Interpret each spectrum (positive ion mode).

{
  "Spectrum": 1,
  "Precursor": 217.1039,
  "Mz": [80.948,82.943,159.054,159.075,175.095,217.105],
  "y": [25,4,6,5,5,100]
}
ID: Likely inorganic or metal-containing ion. This scan alone may not settle the call. Estimated probability 0.60. Elutes at 517 s.

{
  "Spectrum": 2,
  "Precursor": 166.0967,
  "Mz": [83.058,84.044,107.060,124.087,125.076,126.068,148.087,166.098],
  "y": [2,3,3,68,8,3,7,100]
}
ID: C8H12N3O+; most likely C8H11N3O as [M+H]+. No structure assigned. Estimated probability 0.89. Elutes at 519 s.
Possible structures for C8H11N3O [M+H]+ (probability): 0.08 CC(=O)Nc1ccc(C)c(N)n1 (in silico); 0.04 CC(=O)Nc1cc(C)cc(N)n1 (in silico); 0.03 CC(=O)Nc1nc(N)ccc1C (in silico); 0.85 other
Peaks: 166.098: precursor; 148.087: C8H10N3+ loss of H2O; 124.087: C6H10N3+ loss of C2H2O; 107.060: C6H7N2+ loss of C2H5NO

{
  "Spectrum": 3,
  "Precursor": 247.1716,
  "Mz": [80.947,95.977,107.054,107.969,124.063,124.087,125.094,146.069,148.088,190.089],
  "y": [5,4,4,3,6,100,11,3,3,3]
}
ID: Ion formula probably C16H23O2+. This scan alone may not settle the call. Elutes at 522 s.

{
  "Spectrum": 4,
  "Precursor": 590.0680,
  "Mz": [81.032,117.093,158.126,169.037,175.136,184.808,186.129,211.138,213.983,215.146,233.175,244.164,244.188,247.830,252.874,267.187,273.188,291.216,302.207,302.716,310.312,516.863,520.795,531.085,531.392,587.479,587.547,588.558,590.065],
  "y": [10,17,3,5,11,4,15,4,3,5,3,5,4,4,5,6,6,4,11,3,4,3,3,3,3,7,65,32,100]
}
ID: Likely inorganic or metal-containing ion. Estimated probability 0.80. Elutes at 526 s.

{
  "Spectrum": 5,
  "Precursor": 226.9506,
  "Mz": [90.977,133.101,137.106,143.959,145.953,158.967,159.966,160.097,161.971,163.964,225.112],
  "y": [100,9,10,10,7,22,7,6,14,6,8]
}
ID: Likely salt cluster ion: C3HO4F3Na3+. Estimated probability 0.97. Elutes at 526 s.

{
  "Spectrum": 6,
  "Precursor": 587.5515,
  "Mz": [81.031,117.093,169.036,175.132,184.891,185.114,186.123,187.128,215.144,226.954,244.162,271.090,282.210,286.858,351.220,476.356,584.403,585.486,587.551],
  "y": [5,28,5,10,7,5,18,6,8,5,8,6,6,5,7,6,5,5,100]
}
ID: Ion formula probably C36H72N2NaO2+. Another ion of the same compound would help confirm this. Elutes at 527 s.

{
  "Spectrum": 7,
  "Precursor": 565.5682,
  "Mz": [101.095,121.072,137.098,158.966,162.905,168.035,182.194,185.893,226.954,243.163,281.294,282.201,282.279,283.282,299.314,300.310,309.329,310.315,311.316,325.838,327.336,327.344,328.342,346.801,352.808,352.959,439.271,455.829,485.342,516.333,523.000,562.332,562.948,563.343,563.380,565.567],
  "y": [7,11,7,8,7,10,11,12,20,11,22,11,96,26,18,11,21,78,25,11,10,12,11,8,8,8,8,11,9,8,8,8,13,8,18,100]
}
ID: Ion formula probably C36H73N2O2+. Elutes at 527 s.

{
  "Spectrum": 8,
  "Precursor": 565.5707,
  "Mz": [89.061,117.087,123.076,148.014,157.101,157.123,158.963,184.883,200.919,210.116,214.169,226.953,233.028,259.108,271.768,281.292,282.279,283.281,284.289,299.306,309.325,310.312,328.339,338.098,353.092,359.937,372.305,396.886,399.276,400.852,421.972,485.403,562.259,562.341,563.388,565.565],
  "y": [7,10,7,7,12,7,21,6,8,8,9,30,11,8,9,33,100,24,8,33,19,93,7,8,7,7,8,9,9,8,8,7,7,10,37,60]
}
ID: [M+H]+ of C36H72N2O2; a weak lead is N-[2-(hexadecanoylamino)ethyl]octadecanamide, CCCCCCCCCCCCCCCCCC(=O)NCCNC(=O)CCCCCCCCCCCCCCC or something close to it. This scan alone may not settle the call. Estimated probability 0.67. Elutes at 528 s.
Possible structures for C36H72N2O2 [M+H]+ (probability): 0.67 N-[2-(hexadecanoylamino)ethyl]octadecanamide, CCCCCCCCCCCCCCCCCC(=O)NCCNC(=O)CCCCCCCCCCCCCCC; 0.33 other
Peaks: 565.565: precursor; 310.312: C20H40NO+; 309.325: C20H41N2+; 299.306: C18H39N2O+; 282.279: C18H36NO+; 157.123: C9H17O2+; 157.101: C12H13+

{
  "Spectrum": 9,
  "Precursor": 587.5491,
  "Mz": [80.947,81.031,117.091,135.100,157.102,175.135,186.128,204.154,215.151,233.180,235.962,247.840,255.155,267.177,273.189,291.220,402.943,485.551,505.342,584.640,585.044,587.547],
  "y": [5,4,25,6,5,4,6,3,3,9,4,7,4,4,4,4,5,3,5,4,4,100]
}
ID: Composition C36H72N2NaO2+; not identified further. Another ion of the same compound would help confirm this. Elutes at 528 s.

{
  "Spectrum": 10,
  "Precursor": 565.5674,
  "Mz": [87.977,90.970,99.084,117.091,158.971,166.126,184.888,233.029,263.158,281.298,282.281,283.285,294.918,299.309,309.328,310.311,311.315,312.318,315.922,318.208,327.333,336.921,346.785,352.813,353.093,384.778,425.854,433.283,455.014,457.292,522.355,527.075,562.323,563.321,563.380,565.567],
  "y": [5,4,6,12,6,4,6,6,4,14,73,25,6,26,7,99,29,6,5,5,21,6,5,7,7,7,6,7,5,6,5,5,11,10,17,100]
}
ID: [M+H]+ of C36H72N2O2; probably N-[2-(hexadecanoylamino)ethyl]octadecanamide, CCCCCCCCCCCCCCCCCC(=O)NCCNC(=O)CCCCCCCCCCCCCCC or a near isomer. Likely class: Fatty Acyls. This scan alone may not settle the call. Estimated probability 0.74. Elutes at 529 s.
Possible structures for C36H72N2O2 [M+H]+ (probability): 0.74 N-[2-(hexadecanoylamino)ethyl]octadecanamide, CCCCCCCCCCCCCCCCCC(=O)NCCNC(=O)CCCCCCCCCCCCCCC; 0.26 other
Peaks: 565.567: precursor; 310.311: C20H40NO+; 309.328: C20H41N2+; 282.281: C18H36NO+; 117.091: C6H13O2+

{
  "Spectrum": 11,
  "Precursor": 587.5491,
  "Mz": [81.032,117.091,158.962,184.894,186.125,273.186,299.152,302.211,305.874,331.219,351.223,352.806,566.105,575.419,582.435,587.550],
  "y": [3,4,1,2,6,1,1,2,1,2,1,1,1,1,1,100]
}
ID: Composition C36H72N2NaO2+; not identified further. Another ion of the same compound would help confirm this. Elutes at 532 s.

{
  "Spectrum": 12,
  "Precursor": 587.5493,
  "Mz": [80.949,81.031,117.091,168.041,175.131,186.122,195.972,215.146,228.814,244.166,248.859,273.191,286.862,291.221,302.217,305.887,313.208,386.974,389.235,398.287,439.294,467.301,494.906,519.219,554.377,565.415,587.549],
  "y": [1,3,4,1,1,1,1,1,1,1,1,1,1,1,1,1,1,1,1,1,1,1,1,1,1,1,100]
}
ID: Composition C36H72N2NaO2+; not identified further. Another ion of the same compound would help confirm this. Elutes at 533 s.

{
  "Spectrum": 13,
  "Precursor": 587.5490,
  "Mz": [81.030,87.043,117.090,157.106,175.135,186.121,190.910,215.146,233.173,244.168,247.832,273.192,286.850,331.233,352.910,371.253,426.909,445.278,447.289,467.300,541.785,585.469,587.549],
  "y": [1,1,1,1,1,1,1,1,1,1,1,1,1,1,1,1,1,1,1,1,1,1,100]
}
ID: Composition C36H72N2NaO2+; not identified further. Another ion of the same compound would help confirm this. Elutes at 534 s.

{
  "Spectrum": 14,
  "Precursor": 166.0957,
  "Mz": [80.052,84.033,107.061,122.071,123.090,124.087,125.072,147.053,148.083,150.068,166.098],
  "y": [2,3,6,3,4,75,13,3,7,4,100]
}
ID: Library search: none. Formula candidates: C6H13N3NaO+ (58% of fragment height). Elutes at 536 s.

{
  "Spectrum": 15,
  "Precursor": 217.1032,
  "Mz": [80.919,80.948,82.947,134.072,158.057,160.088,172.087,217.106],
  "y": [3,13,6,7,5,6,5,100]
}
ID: Likely inorganic or metal-containing ion. This scan alone may not settle the call. Estimated probability 0.61. Elutes at 536 s.

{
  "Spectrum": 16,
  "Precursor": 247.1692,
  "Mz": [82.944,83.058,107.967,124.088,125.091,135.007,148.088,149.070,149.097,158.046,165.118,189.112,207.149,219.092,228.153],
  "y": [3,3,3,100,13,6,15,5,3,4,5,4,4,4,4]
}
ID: Ion formula probably C16H23O2+. Estimated probability 0.54. Elutes at 537 s.

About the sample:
Source: Homo sapiens
Mass spectrometer: impact
Study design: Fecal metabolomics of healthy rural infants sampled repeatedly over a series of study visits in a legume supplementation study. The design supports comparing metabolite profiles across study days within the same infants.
This injection: clinical group: healthy; method: C18 reverse phase, ESI positive, Maxis Impact HD; time: day 12; extract: ethanol-water (9:1); material: feces
Study: Malawi Legume Study
